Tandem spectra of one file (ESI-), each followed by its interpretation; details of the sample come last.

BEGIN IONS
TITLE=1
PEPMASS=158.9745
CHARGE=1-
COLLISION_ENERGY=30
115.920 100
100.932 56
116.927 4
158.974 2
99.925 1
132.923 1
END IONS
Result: Likely inorganic or metal-containing ion. Retention time: 705 s.

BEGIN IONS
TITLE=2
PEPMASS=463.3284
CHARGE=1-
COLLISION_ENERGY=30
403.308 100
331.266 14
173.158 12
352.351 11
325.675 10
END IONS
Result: Composition C24H47O8-; not identified further. Retention time: 708 s.

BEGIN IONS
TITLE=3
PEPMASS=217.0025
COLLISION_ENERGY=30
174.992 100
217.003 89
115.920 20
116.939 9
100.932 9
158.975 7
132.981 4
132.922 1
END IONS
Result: Likely inorganic or metal-containing ion. Retention time: 709 s.

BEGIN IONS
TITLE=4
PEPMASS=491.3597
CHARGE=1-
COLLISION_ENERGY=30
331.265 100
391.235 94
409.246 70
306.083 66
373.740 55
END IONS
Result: Tentative composition C26H51O8-. This scan alone may not settle the call. Much of the strong signal is not assigned to this ion. Retention time: 705 s.

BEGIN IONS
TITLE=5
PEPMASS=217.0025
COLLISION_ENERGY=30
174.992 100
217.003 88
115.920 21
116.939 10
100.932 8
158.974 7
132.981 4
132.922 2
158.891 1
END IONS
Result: Likely inorganic or metal-containing ion. Retention time: 706 s.

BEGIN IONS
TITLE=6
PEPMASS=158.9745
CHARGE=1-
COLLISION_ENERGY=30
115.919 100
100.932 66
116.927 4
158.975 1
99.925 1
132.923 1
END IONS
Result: Likely inorganic or metal-containing ion. Retention time: 708 s.

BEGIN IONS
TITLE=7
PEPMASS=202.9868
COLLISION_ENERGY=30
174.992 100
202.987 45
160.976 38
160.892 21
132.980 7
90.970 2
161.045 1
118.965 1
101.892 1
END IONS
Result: Losses from the precursor: CO to 174.992, C2H2O to 160.976. Formula candidates: C6H4ClN2O4- (63% of fragment height); C5H4N2O5P- (76% of fragment height). Retention time: 708 s.

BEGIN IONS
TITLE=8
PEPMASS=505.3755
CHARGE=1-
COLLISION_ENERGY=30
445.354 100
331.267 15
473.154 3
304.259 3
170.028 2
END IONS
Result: Tentative composition C27H53O8-. Retention time: 706 s.
Peaks: 445.354 C25H49O6- (loss of C2H4O2)

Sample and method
Species: Homo sapiens
MS platform: Thermo Q Exactive HF hybrid Orbitrap
Study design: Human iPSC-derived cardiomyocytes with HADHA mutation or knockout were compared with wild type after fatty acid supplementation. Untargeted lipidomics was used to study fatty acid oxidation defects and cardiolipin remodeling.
This injection: genotype: HADHA mutant; time: 6 days; method: reversed phase C18, negative mode; mass range: lowmz; material: iPSC-derived cardiomyocytes; treatment: fatty acid supplementation
Title: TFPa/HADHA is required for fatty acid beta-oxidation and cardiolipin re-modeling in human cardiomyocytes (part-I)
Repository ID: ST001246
